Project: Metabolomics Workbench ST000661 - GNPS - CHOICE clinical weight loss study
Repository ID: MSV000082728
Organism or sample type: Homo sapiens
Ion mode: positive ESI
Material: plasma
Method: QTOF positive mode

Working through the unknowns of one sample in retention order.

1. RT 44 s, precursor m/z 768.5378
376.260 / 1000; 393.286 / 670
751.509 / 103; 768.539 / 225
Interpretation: Tentative composition C42H70N7O6+. Another ion of the same compound would help confirm this.

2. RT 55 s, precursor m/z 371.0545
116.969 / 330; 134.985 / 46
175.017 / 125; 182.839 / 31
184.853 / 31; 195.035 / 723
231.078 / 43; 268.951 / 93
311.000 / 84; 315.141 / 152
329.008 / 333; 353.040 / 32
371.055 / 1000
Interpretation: Likely metal adduct ion.

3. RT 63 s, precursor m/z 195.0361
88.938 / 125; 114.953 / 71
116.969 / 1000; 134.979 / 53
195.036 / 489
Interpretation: Likely inorganic or metal-containing ion.

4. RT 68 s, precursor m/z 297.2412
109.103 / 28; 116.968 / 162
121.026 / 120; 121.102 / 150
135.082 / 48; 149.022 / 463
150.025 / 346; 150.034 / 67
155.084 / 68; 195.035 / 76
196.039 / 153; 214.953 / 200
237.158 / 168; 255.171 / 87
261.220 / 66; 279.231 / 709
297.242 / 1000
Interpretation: Mass differences fit H2O to 279.231. The ion is C18H33O3+. This scan alone may not settle the call.

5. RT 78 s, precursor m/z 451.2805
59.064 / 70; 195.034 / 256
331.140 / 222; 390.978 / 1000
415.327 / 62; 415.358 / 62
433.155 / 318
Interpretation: Tentative composition C22H44O7P+. Another ion of the same compound would help confirm this. Much of the strong signal is not assigned to this ion.

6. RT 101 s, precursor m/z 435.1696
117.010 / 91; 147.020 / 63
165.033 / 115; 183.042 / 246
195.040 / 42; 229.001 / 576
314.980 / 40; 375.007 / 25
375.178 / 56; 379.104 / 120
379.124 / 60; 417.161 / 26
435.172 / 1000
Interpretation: Tentative composition C19H33O7P2+. This scan alone may not settle the call.

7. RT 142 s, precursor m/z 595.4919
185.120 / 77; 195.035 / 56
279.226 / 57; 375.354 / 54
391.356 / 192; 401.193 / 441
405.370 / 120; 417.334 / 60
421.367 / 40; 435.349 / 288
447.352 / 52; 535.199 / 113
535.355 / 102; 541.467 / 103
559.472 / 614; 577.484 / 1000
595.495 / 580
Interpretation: Mass differences fit H2O to 577.484, 2 H2O to 559.472. Ion C36H67O6+, likely [M+H]+ of C36H66O6; structure open. This scan alone may not settle the call.
Ranked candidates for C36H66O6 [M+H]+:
CCCCCCC(O)CC=CCCCCCCC(C(=O)O)C(=CCC(O)CCCCCC)CCCCCCCC(=O)O: 4%
CCCCCCC(O)CC=CCCCCCCC(C(=O)O)C(=CCCCCCCCCO)CCCCCCCC(=O)O: 3%
something else: 93%

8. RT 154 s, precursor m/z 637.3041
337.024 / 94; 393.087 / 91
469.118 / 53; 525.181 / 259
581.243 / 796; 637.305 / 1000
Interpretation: Mass differences fit C4H8 to 581.243. Tentative composition C33H51O8P2+. Another ion of the same compound would help confirm this.

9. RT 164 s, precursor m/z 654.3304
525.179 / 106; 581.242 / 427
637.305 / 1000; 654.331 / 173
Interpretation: Mass differences fit NH3 to 637.305. Assigned ions: 637.305 C33H51O8P2+, 581.242 C29H43O8P2+. [M+NH4]+ of C33H50O8P2; best candidate, uncertain: CC(C)(C)c1ccc(OP2(=O)OCC3(CO2)COP(=O)(Oc2ccc(C(C)(C)C)cc2C(C)(C)C)OC3)c(C(C)(C)C)c1.
Ranked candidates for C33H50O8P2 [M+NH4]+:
CC(C)(C)c1ccc(OP2(=O)OCC3(CO2)COP(=O)(Oc2ccc(C(C)(C)C)cc2C(C)(C)C)OC3)c(C(C)(C)C)c1: 63%
something else: 37%

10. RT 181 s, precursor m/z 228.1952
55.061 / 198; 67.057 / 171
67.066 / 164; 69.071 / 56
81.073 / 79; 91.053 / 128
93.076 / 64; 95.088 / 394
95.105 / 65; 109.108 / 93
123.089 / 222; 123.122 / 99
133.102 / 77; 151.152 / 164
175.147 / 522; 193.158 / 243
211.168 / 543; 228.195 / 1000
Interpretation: Mass differences fit H2O + NH3 to 193.158. The ion is C13H26NO2+. This scan alone may not settle the call.

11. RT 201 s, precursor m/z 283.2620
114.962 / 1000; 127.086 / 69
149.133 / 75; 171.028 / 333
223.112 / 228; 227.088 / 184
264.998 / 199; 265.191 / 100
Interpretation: The ion is C18H35O2+. This scan alone may not settle the call. Much of the strong signal is not assigned to this ion.

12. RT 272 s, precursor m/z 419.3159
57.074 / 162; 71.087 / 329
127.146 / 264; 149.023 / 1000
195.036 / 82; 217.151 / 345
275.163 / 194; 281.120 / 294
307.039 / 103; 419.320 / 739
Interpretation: The ion is C26H43O4+. This scan alone may not settle the call.

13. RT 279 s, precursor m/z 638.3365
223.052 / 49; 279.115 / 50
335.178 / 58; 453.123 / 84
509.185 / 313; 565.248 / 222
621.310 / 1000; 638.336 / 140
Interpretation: Mass differences fit NH3 to 621.310. Peaks explained: 621.310 C33H51O7P2+, 509.185 C25H35O7P2+. Tentative composition C33H54NO7P2+.
Ranked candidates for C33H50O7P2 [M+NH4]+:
CC(C)(C)c1ccc(OP2OCC3(CO2)COP(=O)(Oc2ccc(C(C)(C)C)cc2C(C)(C)C)OC3)c(C(C)(C)C)c1: 39%
something else: 61%

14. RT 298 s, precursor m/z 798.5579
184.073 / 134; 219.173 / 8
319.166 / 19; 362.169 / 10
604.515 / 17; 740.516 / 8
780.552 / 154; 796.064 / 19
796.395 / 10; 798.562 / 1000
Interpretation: Mass differences fit H2O to 780.552. Tentatively the lipid PC 36:4;O (C44H80NO9P, [M+H]+). This scan alone may not settle the call.

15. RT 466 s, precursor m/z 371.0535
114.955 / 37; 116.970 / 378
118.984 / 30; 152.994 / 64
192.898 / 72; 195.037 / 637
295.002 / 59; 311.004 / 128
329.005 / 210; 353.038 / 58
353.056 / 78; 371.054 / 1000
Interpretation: Likely metal adduct ion.
